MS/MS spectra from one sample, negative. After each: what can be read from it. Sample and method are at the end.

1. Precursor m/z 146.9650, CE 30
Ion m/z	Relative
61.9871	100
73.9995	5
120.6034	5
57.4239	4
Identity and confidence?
Likely inorganic or metal-containing ion. This scan alone may not settle the call. (p = 0.77). Retention time: 600 s.

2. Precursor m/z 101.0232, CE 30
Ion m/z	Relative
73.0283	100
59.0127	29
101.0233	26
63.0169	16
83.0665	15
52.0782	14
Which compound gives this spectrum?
Mass differences fit CO to 73.0283, C2H2O to 59.0127. By mass alone: 73.0283 C3H5O2-, 59.0127 C2H3O2-. No confident formula. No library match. Retention time: 599 s.

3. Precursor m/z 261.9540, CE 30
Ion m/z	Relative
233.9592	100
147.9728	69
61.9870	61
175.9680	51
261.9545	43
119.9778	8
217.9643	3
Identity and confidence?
Likely inorganic or metal-containing ion. (p = 0.80). Retention time: 594 s.

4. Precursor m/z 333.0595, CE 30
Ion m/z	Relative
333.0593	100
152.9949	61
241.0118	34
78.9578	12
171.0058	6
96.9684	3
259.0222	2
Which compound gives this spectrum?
Mass differences fit C6H12O6 to 152.9949. Formula candidates: C10H14N4O7P- (96% of fragment height). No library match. Retention time: 590 s.

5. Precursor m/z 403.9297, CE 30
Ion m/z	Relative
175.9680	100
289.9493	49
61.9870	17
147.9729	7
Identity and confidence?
Likely inorganic or metal-containing ion. (p = 0.80). Retention time: 597 s.

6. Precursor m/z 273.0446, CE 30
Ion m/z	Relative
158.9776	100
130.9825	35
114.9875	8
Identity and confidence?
Likely inorganic or metal-containing ion. (p = 0.80). Retention time: 593 s.

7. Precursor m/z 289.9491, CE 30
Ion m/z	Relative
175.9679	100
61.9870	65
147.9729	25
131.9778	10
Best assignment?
Likely inorganic or metal-containing ion. (p = 0.80). Retention time: 594 s.

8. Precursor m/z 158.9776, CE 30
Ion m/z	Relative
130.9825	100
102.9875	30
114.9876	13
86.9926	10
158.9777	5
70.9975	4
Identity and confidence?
Mass differences fit CO to 130.9825, CO2 to 114.9876. No confident formula. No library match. Retention time: 590 s.

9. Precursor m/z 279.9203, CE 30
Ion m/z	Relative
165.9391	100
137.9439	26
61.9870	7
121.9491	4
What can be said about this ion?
Likely inorganic or metal-containing ion. (p = 0.80). Retention time: 599 s.

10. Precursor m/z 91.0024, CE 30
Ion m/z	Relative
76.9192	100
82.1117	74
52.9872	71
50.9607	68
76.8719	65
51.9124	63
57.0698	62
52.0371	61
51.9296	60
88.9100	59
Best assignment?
Likely inorganic or metal-containing ion. (p = 0.65). Retention time: 596 s.

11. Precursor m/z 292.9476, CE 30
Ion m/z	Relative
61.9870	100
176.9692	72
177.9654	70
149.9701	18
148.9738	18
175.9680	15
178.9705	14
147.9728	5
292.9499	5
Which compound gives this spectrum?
Likely inorganic or metal-containing ion. (p = 0.80). Retention time: 596 s.

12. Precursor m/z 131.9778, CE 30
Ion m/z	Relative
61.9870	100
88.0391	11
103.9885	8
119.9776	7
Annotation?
Likely inorganic or metal-containing ion. (p = 0.80) The spectrum may be mixed. Retention time: 594 s.

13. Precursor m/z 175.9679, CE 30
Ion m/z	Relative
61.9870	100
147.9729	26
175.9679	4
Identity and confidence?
Likely inorganic or metal-containing ion. (p = 0.80). Retention time: 591 s.

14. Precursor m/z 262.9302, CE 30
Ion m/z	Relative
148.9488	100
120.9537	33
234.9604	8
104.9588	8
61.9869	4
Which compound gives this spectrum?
Likely inorganic or metal-containing ion. (p = 0.80). Retention time: 594 s.

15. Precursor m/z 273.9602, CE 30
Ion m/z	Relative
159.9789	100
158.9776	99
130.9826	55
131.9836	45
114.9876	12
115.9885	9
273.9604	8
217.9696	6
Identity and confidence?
Likely inorganic or metal-containing ion. (p = 0.80). Retention time: 591 s.

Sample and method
Organism: Arabidopsis thaliana
Acquired on: Thermo Q Exactive HF hybrid Orbitrap
Sample: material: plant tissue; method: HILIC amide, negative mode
Dataset: Arabidopsis Nit1 knockout metabolomics
Repository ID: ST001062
